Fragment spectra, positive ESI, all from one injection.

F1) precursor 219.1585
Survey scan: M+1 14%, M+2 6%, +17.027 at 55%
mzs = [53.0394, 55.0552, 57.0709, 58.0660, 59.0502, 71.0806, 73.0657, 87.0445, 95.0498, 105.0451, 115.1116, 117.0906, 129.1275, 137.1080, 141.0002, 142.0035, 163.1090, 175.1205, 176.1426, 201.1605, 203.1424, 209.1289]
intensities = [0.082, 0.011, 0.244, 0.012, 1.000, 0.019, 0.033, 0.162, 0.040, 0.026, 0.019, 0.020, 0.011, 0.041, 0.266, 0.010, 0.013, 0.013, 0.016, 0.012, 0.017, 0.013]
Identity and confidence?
Ion formula probably C11H23O4+. Another ion of the same compound would help confirm this. Retention time: 791 s. Energy setting: 30.
Fragment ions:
53.0394 C4H5+
57.0709 C4H9+
59.0502 C3H7O+
87.0445 C4H7O2+

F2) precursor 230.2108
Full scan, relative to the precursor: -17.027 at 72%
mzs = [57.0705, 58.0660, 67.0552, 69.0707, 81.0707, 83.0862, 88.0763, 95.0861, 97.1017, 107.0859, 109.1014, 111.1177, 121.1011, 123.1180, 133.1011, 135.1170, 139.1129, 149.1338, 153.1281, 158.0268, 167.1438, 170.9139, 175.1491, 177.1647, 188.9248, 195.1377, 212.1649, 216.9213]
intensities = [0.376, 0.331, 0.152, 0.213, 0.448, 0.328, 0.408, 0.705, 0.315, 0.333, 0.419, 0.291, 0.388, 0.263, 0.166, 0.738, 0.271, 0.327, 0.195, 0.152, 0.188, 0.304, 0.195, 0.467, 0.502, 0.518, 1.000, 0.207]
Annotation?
Composition C13H28NO2+; not identified further. Retention time: 791 s. Energy setting: 30.
Fragment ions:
57.0705 C4H9+
67.0552 C5H7+
69.0707 C5H9+
81.0707 C6H9+
83.0862 C6H11+
95.0861 C7H11+
97.1017 C7H13+
107.0859 C8H11+
109.1014 C8H13+
111.1177 C8H15+
121.1011 C9H13+
123.1180 C9H15+
135.1170 C10H15+ (C3H13NO2 lost)
149.1338 C11H17+ (C2H11NO2 lost)
153.1281 C10H17O+ (C3H11NO lost)
167.1438 C11H19O+ (C2H9NO lost)
177.1647 C13H21+ (2 H2O + NH3 lost)

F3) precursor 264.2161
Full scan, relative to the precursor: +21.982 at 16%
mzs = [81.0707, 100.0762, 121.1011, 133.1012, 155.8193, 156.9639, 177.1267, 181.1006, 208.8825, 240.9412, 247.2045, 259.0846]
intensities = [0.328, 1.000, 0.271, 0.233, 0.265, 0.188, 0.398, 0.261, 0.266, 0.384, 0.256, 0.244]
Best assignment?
Ion formula probably C13H30NO4+. This scan alone may not settle the call. Some main peaks are unassigned, so the spectrum may be mixed. Retention time: 791 s. Energy setting: 30.

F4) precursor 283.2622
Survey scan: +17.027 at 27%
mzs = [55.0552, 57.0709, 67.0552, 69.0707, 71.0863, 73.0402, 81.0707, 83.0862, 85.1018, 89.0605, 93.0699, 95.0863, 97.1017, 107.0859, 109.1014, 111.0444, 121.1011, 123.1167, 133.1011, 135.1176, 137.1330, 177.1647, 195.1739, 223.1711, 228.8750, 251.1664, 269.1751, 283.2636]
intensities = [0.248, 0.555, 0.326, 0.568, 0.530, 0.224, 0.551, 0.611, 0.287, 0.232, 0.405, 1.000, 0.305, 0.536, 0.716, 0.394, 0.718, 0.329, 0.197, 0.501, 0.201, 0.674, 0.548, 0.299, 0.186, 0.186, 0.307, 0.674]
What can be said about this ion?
Ion C18H35O2+, likely [M+H]+ of C18H34O2; structure open. Retention time: 792 s. Energy setting: 30.
Fragment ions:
55.0552 C4H7+
57.0709 C4H9+
67.0552 C5H7+
69.0707 C5H9+
71.0863 C5H11+
81.0707 C6H9+
83.0862 C6H11+
85.1018 C6H13+
93.0699 C7H9+
95.0863 C7H11+
97.1017 C7H13+
107.0859 C8H11+
109.1014 C8H13+
121.1011 C9H13+
123.1167 C9H15+
133.1011 C10H13+
135.1176 C10H15+
137.1330 C10H17+
283.2636 C18H35O2+ (precursor)

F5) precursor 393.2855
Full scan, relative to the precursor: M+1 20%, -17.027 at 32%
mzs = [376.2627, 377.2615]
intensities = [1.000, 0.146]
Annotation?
Ion formula probably C21H37N4O3+. Retention time: 793 s. Energy setting: 30.

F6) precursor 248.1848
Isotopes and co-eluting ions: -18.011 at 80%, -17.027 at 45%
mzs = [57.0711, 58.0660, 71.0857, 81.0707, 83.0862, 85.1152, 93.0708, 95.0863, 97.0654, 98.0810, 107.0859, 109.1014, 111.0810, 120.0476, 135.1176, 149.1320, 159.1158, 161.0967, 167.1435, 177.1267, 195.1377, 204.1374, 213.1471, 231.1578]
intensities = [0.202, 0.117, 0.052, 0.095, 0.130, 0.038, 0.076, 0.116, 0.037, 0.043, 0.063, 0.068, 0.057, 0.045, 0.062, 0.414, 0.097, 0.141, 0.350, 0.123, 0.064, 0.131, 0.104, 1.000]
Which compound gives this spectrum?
Composition C12H26NO4+; not identified further. Likely class: Fatty Acyls. Retention time: 793 s. Energy setting: 30.
Fragment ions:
57.0711 C4H9+
71.0857 C5H11+
81.0707 C6H9+
83.0862 C6H11+
93.0708 C7H9+
95.0863 C7H11+
107.0859 C8H11+
109.1014 C8H13+
111.0810 C7H11O+
135.1176 C10H15+
149.1320 C11H17+ (CH9NO4 lost)
167.1435 C11H19O+ (CH7NO3 lost)
195.1377 C12H19O2+ (2 H2O + NH3 lost)

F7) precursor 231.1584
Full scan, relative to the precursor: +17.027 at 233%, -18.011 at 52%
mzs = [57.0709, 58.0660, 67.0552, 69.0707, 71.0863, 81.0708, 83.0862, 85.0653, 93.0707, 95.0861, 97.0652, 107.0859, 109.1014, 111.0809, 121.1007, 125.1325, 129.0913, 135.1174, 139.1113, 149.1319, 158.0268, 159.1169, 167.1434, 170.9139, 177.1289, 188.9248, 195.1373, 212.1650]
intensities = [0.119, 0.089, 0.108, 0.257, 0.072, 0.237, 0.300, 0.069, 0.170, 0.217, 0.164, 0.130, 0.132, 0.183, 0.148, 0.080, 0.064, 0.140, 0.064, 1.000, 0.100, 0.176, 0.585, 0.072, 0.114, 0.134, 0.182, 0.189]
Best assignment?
Composition C12H23O4+; not identified further. Retention time: 794 s. Energy setting: 30.
Fragment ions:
57.0709 C4H9+
67.0552 C5H7+
69.0707 C5H9+
71.0863 C5H11+
81.0708 C6H9+
83.0862 C6H11+
85.0653 C5H9O+
93.0707 C7H9+
95.0861 C7H11+
97.0652 C6H9O+
107.0859 C8H11+
109.1014 C8H13+
111.0809 C7H11O+
121.1007 C9H13+
125.1325 C9H17+
129.0913 C7H13O2+
135.1174 C10H15+ (C2H8O4 lost)
139.1113 C9H15O+ (C3H8O3 lost)
159.1169 C12H15+ (H8O4 lost)
167.1434 C11H19O+ (CH2O2 + H2O lost)
177.1289 C12H17O+ (3 H2O lost)

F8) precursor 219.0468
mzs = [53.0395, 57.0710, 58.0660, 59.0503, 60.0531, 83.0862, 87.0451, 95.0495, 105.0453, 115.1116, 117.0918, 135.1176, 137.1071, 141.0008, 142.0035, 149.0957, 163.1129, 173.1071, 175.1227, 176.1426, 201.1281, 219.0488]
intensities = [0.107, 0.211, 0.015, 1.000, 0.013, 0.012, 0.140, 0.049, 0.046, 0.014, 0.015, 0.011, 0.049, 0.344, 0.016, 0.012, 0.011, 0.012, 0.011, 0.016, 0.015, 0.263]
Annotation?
Composition C12H11O2S+; not identified further. This scan alone may not settle the call. The spectrum may be mixed. Retention time: 794 s. Energy setting: 30.

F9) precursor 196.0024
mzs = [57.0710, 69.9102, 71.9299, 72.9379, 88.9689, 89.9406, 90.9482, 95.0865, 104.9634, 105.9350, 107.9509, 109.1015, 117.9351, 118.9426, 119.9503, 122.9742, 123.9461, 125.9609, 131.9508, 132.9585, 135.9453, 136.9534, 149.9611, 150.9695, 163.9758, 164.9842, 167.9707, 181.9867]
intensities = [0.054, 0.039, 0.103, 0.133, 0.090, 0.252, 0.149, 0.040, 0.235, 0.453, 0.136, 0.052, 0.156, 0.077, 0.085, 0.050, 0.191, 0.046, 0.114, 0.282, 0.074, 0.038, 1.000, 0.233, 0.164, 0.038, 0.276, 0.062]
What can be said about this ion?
Likely inorganic or metal-containing ion. Retention time: 795 s. Energy setting: 30.

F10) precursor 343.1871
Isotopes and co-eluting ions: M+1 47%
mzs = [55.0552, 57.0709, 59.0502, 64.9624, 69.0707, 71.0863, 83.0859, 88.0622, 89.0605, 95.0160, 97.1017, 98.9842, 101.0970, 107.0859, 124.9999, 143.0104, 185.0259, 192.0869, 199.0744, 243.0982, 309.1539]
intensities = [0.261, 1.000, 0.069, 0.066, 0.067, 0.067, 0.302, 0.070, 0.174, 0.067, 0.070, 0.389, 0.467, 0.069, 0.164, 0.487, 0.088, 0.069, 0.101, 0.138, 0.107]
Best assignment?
Fragments with one fitting formula: 107.0859 C8H11+, 101.0970 C6H13O+, 97.1017 C7H13+, 89.0605 C4H9O2+, 83.0859 C6H11+, 71.0863 C5H11+, 69.0707 C5H9+. Commonly read as 89.0605 (polyethylene glycol unit), though other structures fit. Formula: undetermined. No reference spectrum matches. Retention time: 795 s. Energy setting: 30.

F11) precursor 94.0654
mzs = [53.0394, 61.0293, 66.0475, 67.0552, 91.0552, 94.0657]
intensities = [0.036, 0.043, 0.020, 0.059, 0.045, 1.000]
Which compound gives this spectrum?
Ion formula probably C6H8N+. Retention time: 796 s. Energy setting: 30.
Fragment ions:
53.0394 C4H5+ (C2H3N lost)
67.0552 C5H7+ (HCN lost)
94.0657 C6H8N+ (precursor)

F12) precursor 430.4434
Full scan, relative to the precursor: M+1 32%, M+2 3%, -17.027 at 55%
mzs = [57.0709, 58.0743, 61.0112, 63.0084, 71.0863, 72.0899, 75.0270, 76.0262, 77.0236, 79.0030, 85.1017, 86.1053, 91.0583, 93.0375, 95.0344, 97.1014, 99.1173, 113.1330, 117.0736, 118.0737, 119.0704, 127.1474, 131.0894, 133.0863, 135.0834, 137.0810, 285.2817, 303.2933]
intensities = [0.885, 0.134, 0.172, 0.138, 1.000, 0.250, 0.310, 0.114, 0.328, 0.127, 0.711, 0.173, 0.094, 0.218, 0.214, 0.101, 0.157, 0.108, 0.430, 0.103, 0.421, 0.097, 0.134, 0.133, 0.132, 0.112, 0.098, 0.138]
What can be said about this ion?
Fragments with one fitting formula: 133.0863 C6H13O3+, 119.0704 C5H11O3+, 113.1330 C8H17+, 99.1173 C7H15+, 97.1014 C7H13+, 85.1017 C6H13+, 77.0236 C2H5O3+, 71.0863 C5H11+. Formula: undetermined. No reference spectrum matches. Retention time: 796 s. Energy setting: 30.

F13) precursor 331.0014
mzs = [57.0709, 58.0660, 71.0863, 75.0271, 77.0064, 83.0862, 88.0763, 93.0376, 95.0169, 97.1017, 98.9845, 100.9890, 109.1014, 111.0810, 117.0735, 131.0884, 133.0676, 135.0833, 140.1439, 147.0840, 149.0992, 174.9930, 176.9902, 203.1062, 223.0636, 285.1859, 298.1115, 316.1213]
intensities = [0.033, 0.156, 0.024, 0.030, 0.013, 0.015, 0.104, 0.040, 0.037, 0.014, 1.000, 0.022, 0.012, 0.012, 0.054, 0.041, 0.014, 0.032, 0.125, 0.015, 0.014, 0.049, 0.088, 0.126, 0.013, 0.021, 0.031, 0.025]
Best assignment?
Fragments with one fitting formula: 88.0763 C4H10NO+. Formula: undetermined. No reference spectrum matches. Retention time: 798 s. Energy setting: 30.

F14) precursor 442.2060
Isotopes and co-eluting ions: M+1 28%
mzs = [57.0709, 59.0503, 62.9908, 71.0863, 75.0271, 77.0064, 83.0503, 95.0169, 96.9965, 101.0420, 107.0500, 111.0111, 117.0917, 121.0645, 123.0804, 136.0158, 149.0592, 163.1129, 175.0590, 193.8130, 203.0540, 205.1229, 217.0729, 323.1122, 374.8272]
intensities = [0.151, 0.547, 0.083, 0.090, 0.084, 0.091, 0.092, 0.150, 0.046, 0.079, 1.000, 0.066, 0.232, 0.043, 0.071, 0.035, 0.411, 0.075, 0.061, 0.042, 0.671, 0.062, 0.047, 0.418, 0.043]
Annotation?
Fragments with one fitting formula: 163.1129 C11H15O+, 117.0917 C6H13O2+, 107.0500 C7H7O+, 71.0863 C5H11+. Formula: undetermined. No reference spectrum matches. Retention time: 798 s. Energy setting: 30.

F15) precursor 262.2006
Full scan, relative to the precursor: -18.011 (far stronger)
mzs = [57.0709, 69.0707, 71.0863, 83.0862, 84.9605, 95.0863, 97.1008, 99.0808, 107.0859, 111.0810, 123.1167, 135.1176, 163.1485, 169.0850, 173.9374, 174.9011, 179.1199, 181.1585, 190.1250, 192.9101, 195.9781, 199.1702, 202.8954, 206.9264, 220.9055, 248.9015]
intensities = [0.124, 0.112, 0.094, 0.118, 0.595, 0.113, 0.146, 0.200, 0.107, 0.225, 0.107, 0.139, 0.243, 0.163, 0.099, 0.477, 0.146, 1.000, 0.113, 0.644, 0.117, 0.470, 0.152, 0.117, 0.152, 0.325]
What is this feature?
Ion C13H28NO4+, likely [M+NH4]+ of C13H24O4; structure open. Retention time: 799 s. Energy setting: 30.
Fragment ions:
57.0709 C4H9+
69.0707 C5H9+
71.0863 C5H11+
83.0862 C6H11+
95.0863 C7H11+
97.1008 C7H13+
99.0808 C6H11O+
107.0859 C8H11+
111.0810 C7H11O+
123.1167 C9H15+
135.1176 C10H15+
163.1485 C12H19+ (CH9NO4 lost)
181.1585 C12H21O+ (CH7NO3 lost)
199.1702 C12H23O2+ (CH5NO2 lost)

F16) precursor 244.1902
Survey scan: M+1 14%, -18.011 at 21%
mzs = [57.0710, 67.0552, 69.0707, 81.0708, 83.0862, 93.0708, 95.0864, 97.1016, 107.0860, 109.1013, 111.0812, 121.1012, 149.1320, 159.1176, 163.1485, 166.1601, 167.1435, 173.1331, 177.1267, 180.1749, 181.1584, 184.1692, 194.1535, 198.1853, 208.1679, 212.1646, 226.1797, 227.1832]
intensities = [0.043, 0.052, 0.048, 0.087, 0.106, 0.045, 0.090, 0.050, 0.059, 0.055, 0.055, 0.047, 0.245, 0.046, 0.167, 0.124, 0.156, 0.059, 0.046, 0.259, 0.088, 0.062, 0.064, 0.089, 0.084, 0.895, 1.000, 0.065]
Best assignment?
Ion C13H26NO3+, likely [M+H]+ of C13H25NO3; structure open. Retention time: 800 s. Energy setting: 30.
Fragment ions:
57.0710 C4H9+
67.0552 C5H7+
69.0707 C5H9+
81.0708 C6H9+
83.0862 C6H11+
93.0708 C7H9+
95.0864 C7H11+
97.1016 C7H13+
107.0860 C8H11+
109.1013 C8H13+
111.0812 C7H11O+
121.1012 C9H13+
159.1176 C12H15+ (CH11NO3 lost)
163.1485 C12H19+ (CH7NO3 lost)
166.1601 C11H20N+ (C2H6O3 lost)
167.1435 C11H19O+ (C2H7NO2 lost)
173.1331 C13H17+ (H9NO3 lost)
180.1749 C12H22N+ (CH2O2 + H2O lost)
198.1853 C12H24NO+ (CH2O2 lost)
212.1646 C12H22NO2+ (CH4O lost)

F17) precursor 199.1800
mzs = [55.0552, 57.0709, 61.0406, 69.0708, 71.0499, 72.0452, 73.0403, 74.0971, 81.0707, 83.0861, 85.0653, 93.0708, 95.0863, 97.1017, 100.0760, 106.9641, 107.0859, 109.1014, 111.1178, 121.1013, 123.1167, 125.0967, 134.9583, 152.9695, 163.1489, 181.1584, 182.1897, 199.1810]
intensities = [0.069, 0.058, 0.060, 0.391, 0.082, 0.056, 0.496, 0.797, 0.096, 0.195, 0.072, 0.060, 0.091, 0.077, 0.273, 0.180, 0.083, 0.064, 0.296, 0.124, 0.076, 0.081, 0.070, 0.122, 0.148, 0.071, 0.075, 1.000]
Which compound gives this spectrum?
Ion C11H23N2O+, likely [M+H]+ of C11H22N2O; structure open. Retention time: 801 s. Energy setting: 30.
Fragment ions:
55.0552 C4H7+
57.0709 C4H9+
69.0708 C5H9+
71.0499 C4H7O+
72.0452 C3H6NO+
73.0403 C2H5N2O+
74.0971 C4H12N+
81.0707 C6H9+
83.0861 C6H11+
85.0653 C5H9O+
93.0708 C7H9+
95.0863 C7H11+
97.1017 C7H13+
100.0760 C5H10NO+ (C6H13N lost)
107.0859 C8H11+ (C3H12N2O lost)
109.1014 C8H13+ (C3H10N2O lost)
111.1178 C8H15+ (C3H8N2O lost)
121.1013 C9H13+ (C2H10N2O lost)
123.1167 C9H15+ (C2H8N2O lost)
125.0967 C8H13O+ (C3H10N2 lost)
199.1810 C11H23N2O+ (precursor)
Chance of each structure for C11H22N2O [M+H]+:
3-cyclohexyl-1,1-diethylurea, CCN(CC)C(=O)NC1CCCCC1 0.10
something else 0.90

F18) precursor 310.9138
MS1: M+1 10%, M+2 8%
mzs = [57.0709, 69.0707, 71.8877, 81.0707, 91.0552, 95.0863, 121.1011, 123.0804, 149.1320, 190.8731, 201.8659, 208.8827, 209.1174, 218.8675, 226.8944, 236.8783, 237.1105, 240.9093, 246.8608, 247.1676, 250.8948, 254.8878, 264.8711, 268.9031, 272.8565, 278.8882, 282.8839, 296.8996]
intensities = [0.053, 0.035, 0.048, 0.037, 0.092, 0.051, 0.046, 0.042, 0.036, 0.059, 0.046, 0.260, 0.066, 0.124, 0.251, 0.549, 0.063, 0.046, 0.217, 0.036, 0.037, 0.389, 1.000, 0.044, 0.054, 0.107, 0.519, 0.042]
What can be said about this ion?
Likely inorganic or metal-containing ion. Retention time: 801 s. Energy setting: 30.

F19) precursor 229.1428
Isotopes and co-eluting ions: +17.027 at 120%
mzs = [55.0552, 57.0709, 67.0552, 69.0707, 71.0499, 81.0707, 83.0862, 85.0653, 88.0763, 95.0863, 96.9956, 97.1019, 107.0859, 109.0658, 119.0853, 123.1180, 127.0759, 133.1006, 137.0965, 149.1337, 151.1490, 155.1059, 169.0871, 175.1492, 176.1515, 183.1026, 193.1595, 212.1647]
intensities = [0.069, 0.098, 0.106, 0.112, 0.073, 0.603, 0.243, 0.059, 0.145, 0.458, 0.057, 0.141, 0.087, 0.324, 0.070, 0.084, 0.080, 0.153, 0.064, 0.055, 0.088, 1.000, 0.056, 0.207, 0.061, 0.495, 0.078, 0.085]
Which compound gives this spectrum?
Ion C12H21O4+, likely [M+H]+ of C12H20O4; structure open. Retention time: 801 s. Energy setting: 30.
Fragment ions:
55.0552 C4H7+
57.0709 C4H9+
67.0552 C5H7+
69.0707 C5H9+
71.0499 C4H7O+
81.0707 C6H9+
83.0862 C6H11+
85.0653 C5H9O+
95.0863 C7H11+
97.1019 C7H13+
107.0859 C8H11+
109.0658 C7H9O+
119.0853 C9H11+
123.1180 C9H15+
127.0759 C7H11O2+
137.0965 C9H13O+ (C3H8O3 lost)
149.1337 C11H17+ (CH4O4 lost)
151.1490 C11H19+ (CH2O4 lost)
169.0871 C9H13O3+ (C3H8O lost)
183.1026 C10H15O3+ (C2H6O lost)

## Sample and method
Organism or sample type: Homo sapiens
MS platform: Agilent 6545 QTOF
Material: breast cancer cells
Strain: MDA-MB-231
Genotype: control (empty vector)
Extract: 80% methanol
This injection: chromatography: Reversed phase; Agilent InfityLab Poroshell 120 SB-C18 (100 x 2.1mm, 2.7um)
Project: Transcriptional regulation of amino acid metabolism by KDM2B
